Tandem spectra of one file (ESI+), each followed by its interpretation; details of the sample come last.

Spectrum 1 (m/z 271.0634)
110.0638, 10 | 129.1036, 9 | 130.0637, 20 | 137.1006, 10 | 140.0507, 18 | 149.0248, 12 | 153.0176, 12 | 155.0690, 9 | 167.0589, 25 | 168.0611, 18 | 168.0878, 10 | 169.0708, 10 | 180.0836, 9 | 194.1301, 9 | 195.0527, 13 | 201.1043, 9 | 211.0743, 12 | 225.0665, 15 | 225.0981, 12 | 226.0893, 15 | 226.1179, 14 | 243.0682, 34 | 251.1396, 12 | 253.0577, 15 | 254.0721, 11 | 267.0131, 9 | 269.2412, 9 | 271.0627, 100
Neutral losses: CO to 243.0682. Fragments with one fitting formula: 140.0507 C10H6N+. Elutes at 3.1 min.

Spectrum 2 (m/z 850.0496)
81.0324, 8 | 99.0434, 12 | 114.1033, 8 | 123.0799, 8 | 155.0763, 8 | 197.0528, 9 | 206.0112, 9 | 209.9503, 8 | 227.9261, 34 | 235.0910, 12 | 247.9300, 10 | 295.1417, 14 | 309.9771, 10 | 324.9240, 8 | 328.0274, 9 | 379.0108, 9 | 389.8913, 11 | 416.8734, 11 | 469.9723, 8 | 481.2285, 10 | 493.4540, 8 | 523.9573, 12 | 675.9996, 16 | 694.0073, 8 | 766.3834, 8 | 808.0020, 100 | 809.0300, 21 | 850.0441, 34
Neutral losses: C3H6 to 808.0020. Elutes at 4.3 min.

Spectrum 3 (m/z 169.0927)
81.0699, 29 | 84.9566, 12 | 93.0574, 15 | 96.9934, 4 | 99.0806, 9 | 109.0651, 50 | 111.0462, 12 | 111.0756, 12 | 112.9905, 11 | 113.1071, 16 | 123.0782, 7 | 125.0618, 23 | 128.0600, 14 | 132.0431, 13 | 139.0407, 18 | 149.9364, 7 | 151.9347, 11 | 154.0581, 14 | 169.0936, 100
Fragments with one fitting formula: 113.1071 C6H13N2+. Elutes at 4.3 min.

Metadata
Organism or sample type: Eggerthella lenta
Instrument: maXis
Preparation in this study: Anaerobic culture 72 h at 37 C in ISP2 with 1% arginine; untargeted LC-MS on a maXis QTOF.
Setting: anaerobic, 37 C
Strain: 1160AFAAUCSF
Time: 72 h
Method: maXis
Medium: ISP2 with 1% arginine
Project: UCSF E lenta cultures of 30 isolates
